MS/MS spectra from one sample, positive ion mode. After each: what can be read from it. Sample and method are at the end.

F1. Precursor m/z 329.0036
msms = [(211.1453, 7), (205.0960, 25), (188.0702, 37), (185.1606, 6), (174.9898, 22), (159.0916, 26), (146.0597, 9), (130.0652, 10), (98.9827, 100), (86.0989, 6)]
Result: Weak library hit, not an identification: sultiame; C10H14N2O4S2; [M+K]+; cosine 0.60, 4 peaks. tR 222 s.

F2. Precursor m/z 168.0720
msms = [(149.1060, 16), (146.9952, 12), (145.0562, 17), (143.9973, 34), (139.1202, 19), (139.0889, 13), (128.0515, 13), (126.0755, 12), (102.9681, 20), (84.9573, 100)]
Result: No annotation. tR 749 s.

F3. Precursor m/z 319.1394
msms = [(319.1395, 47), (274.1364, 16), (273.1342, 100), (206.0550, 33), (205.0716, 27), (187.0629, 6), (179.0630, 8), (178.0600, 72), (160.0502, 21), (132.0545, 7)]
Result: Ion C15H19N4O4+, likely [M+H]+ of C15H18N4O4; structure open. Class: Carboxylic acids and derivatives. tR 173 s.
Peaks: 132.0545 C7H6N3+; 160.0502 C8H6N3O+; 178.0600 C8H8N3O2+; 206.0550 C9H8N3O3+; 319.1395 C15H19N4O4+ precursor

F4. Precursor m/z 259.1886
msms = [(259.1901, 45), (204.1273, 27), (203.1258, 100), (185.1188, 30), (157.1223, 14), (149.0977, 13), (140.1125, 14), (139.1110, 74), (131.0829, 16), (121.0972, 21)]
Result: Ion C14H27O4+, likely [M+H]+ of C14H26O4; structure open. Class: Fatty Acyls. A better scan would help confirm this. tR 379 s.
Peaks: 139.1110 C9H15O+; 203.1258 C10H19O4+ (C4H8 lost); 259.1901 C14H27O4+ precursor

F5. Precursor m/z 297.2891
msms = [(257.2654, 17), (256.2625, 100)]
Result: Ranked ion formulas (unconfirmed): C18H37N2O+, score 0.56. If right, neutral C18H36N2O, [M+H]+. tR 426 s.

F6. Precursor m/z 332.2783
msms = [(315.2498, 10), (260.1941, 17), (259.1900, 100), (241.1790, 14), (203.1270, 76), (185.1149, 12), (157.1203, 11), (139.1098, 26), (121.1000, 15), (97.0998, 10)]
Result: The ion is C18H38NO4+. A better scan would help confirm this. tR 379 s.

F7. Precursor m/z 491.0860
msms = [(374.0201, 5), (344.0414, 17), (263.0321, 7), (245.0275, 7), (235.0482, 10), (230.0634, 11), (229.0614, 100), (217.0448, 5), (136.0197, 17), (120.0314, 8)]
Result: Ranked ion formulas (unconfirmed): C20H19N4O9S+, score 0.09. tR 149 s.

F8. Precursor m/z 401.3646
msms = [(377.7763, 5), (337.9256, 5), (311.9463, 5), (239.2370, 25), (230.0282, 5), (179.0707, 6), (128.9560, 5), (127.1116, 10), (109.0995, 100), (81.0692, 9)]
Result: Small ions: 127.1116 C8H15O+, 109.0995 C8H13+, 81.0692 C6H9+. tR 421 s.

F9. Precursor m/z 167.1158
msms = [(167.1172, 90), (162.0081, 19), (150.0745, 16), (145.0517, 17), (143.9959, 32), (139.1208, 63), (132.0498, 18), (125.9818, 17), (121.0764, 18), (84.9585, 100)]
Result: Neutral losses: CO to 139.1208. tR 771 s.

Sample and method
Organism: Enterococcus faecium
Instrument: maXis 4G
Study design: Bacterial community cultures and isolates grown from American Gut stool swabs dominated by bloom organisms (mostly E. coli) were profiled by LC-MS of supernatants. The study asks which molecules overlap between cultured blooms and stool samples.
Material: culture supernatant
Extract: solid-phase extraction, methanol eluate
Medium: tryptic soy broth
Project: AMG Bloom Attack
Accession: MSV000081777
